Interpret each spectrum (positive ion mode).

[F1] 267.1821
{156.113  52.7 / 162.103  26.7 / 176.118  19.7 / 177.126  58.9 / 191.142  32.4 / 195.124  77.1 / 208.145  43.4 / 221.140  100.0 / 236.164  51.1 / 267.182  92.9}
Fragments with one fitting formula: 162.103 C9H12N3+, 156.113 C7H14N3O+. No confident formula. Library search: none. Observed at 1.4 min.

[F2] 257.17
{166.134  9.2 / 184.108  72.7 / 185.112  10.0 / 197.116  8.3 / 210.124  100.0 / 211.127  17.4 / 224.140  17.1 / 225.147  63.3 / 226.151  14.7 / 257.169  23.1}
No confident formula. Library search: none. Observed at 1.4 min.

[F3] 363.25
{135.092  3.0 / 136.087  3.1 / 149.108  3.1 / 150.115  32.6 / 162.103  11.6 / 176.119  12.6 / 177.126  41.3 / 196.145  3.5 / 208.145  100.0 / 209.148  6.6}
Fragments with one fitting formula: 162.103 C9H12N3+. No confident formula. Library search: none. Observed at 1.4 min.

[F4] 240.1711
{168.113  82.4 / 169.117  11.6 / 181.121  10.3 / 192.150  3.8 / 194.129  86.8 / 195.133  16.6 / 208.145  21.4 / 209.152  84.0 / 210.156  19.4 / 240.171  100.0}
Fragments with one fitting formula: 168.113 C8H14N3O+. No confident formula. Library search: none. Observed at 1.4 min.

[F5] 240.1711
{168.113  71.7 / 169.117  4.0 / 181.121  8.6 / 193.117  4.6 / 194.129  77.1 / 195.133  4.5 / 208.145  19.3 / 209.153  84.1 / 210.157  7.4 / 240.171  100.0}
Fragments with one fitting formula: 168.113 C8H14N3O+. No confident formula. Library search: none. Observed at 1.4 min.

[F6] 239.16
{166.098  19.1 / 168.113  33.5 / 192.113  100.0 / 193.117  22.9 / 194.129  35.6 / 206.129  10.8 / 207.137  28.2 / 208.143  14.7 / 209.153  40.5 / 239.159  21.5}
Fragments with one fitting formula: 168.113 C8H14N3O+, 166.098 C8H12N3O+. No confident formula. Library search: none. Observed at 1.4 min.

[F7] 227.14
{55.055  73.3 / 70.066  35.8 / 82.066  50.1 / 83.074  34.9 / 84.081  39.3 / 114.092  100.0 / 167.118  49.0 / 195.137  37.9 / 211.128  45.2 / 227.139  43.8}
Fragments with one fitting formula: 167.118 C9H15N2O+, 114.092 C6H12NO+, 84.081 C5H10N+, 82.066 C5H8N+, 70.066 C4H8N+, 55.055 C4H7+. Often a marker: 84.081 (lysine or pipecolate immonium), 70.066 (proline immonium); isomers are possible. No confident formula. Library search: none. Observed at 1.4 min.

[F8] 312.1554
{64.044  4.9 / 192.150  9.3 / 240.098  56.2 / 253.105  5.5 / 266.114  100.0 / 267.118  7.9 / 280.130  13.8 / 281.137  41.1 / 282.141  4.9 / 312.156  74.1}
No confident formula. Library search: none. Observed at 1.4 min.

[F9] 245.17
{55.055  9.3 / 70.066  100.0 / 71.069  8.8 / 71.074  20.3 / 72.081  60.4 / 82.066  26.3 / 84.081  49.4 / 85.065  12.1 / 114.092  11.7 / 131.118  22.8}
Fragments with one fitting formula: 131.118 C6H15N2O+, 114.092 C6H12NO+, 85.065 C5H9O+, 84.081 C5H10N+, 82.066 C5H8N+, 72.081 C4H10N+, 70.066 C4H8N+, 55.055 C4H7+. Often a marker: 84.081 (lysine or pipecolate immonium), 70.066 (proline immonium); isomers are possible. No confident formula. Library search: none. Observed at 1.4 min.

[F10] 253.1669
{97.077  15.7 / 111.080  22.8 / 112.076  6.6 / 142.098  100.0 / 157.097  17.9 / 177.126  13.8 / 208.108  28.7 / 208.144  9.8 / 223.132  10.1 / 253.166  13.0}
Fragments with one fitting formula: 157.097 C7H13N2O2+, 142.098 C6H12N3O+, 112.076 C6H10NO+, 97.077 C5H9N2+. No confident formula. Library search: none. Observed at 1.4 min.

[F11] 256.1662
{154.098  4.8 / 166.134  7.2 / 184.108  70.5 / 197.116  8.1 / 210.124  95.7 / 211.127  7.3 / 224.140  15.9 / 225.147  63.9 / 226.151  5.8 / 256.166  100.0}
No confident formula. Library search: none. Observed at 1.4 min.

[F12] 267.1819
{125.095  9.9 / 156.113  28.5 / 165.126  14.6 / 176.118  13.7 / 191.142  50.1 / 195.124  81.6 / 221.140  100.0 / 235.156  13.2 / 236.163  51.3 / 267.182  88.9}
Fragments with one fitting formula: 156.113 C7H14N3O+. No confident formula. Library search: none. Observed at 1.5 min.

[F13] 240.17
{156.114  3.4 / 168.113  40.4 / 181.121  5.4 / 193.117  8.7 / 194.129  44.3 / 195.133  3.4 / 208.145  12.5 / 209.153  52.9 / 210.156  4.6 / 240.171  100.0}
Fragments with one fitting formula: 168.113 C8H14N3O+, 156.114 C7H14N3O+. No confident formula. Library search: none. Observed at 1.5 min.

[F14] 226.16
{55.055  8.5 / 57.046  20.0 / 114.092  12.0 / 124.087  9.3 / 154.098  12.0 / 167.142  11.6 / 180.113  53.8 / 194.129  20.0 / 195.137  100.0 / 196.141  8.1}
Fragments with one fitting formula: 55.055 C4H7+. No confident formula. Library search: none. Observed at 1.5 min.

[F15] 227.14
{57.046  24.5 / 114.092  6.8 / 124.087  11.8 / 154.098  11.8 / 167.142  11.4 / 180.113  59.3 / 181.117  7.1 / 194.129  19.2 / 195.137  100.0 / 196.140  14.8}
Fragments with one fitting formula: 114.092 C6H12NO+, 57.046 C2H5N2+. No confident formula. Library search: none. Observed at 1.5 min.

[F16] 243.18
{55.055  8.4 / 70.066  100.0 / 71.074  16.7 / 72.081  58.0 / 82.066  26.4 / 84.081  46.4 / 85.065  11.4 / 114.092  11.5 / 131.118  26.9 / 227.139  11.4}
Fragments with one fitting formula: 131.118 C6H15N2O+, 114.092 C6H12NO+, 85.065 C5H9O+, 72.081 C4H10N+, 55.055 C4H7+. No confident formula. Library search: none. Observed at 1.5 min.

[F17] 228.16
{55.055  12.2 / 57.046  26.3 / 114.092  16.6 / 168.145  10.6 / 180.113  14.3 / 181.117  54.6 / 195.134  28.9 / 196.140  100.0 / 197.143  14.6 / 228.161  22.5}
Fragments with one fitting formula: 114.092 C6H12NO+, 55.055 C4H7+. No confident formula. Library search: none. Observed at 1.5 min.

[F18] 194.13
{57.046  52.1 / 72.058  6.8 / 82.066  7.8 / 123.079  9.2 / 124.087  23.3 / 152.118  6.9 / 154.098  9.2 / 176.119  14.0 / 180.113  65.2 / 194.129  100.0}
Fragments with one fitting formula: 154.098 C7H12N3O+, 152.118 C8H14N3+, 82.066 C5H8N+, 57.046 C2H5N2+. No confident formula. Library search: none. Observed at 1.5 min.

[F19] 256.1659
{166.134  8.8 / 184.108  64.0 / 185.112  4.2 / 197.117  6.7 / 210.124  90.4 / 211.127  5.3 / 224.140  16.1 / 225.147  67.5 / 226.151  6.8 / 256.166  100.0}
No confident formula. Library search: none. Observed at 1.5 min.

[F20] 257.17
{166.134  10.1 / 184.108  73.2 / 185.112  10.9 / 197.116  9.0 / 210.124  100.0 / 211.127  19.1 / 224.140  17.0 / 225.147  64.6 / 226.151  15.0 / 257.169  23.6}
No confident formula. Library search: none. Observed at 1.5 min.

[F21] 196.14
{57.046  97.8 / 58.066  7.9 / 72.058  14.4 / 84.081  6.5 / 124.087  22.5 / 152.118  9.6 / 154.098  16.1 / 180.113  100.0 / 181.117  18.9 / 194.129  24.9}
No confident formula. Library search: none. Observed at 1.5 min.

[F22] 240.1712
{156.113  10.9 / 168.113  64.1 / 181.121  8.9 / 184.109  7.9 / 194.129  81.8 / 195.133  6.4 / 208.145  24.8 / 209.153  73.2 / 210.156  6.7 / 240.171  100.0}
Fragments with one fitting formula: 168.113 C8H14N3O+, 156.113 C7H14N3O+. No confident formula. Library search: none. Observed at 1.5 min.

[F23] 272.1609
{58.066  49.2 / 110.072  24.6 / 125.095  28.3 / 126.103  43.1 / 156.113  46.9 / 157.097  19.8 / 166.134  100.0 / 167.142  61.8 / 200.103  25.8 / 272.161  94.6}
Fragments with one fitting formula: 166.134 C9H16N3+, 157.097 C7H13N2O2+, 156.113 C7H14N3O+, 58.066 C3H8N+. No confident formula. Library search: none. Observed at 1.5 min.

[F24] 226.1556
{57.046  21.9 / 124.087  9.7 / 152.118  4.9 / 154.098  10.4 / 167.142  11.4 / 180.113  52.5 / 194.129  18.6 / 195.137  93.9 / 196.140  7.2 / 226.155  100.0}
Fragments with one fitting formula: 154.098 C7H12N3O+, 152.118 C8H14N3+, 57.046 C2H5N2+. No confident formula. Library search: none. Observed at 1.5 min.

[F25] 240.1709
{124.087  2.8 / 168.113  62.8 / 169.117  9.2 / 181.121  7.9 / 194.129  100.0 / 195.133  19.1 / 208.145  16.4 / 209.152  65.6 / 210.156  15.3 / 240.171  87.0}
Fragments with one fitting formula: 168.113 C8H14N3O+. No confident formula. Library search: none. Observed at 1.5 min.

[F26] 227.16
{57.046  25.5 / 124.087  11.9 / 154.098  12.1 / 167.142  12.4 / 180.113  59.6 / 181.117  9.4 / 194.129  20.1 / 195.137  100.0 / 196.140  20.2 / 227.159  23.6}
Fragments with one fitting formula: 154.098 C7H12N3O+, 57.046 C2H5N2+. No confident formula. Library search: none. Observed at 1.5 min.

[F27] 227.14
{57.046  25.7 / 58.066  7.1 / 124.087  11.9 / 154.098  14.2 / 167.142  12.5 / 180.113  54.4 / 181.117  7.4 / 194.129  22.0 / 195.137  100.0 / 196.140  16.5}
Fragments with one fitting formula: 58.066 C3H8N+, 57.046 C2H5N2+. No confident formula. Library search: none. Observed at 1.5 min.

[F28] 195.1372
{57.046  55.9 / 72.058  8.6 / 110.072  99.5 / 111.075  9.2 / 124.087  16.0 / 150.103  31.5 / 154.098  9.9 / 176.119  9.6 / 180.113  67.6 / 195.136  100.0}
Fragments with one fitting formula: 154.098 C7H12N3O+, 150.103 C8H12N3+. No confident formula. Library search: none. Observed at 1.5 min.

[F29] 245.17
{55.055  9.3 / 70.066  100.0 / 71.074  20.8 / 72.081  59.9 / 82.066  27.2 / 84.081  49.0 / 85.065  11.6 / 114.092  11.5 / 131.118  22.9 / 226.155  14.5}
Fragments with one fitting formula: 131.118 C6H15N2O+, 114.092 C6H12NO+, 85.065 C5H9O+, 84.081 C5H10N+, 82.066 C5H8N+, 72.081 C4H10N+, 70.066 C4H8N+, 55.055 C4H7+. Often a marker: 84.081 (lysine or pipecolate immonium), 70.066 (proline immonium); isomers are possible. No confident formula. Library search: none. Observed at 1.5 min.

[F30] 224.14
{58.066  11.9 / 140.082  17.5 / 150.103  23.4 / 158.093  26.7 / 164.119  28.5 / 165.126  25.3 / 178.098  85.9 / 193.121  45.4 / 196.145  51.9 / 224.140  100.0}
Fragments with one fitting formula: 164.119 C9H14N3+, 158.093 C6H12N3O2+, 150.103 C8H12N3+, 140.082 C6H10N3O+, 58.066 C3H8N+. No confident formula. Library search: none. Observed at 1.5 min.

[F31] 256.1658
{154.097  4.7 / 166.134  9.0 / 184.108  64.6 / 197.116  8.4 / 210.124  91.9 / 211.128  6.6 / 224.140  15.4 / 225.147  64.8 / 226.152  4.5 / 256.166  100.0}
Fragments with one fitting formula: 154.097 C7H12N3O+. No confident formula. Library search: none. Observed at 1.5 min.

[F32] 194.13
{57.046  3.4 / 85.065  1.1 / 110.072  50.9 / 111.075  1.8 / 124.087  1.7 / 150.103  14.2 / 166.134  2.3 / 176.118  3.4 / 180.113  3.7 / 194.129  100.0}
Fragments with one fitting formula: 150.103 C8H12N3+, 57.046 C2H5N2+. No confident formula. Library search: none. Observed at 1.5 min.

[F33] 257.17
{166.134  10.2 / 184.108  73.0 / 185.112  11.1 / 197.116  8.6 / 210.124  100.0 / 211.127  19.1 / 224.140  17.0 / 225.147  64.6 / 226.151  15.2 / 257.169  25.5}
No confident formula. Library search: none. Observed at 1.6 min.

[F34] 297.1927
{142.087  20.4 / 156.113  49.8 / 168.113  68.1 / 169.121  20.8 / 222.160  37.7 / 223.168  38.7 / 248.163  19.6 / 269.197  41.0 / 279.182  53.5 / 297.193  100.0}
Fragments with one fitting formula: 168.113 C8H14N3O+, 156.113 C7H14N3O+, 142.087 C7H12NO2+. No confident formula. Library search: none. Observed at 1.6 min.

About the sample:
Source: Euphorbiaceae
Instrument: Q-Exactive Plus
Preparation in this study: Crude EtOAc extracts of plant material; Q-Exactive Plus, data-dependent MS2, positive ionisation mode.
Setting: New Caledonia
Material: plant crude extract
Extract: ethyl acetate
Method: Q-Exactive Plus, ddMS2, positive mode
Project: New Caledonian Euphorbiaceae part1
Tags: euphorbiaceae, new-caledonia
Repository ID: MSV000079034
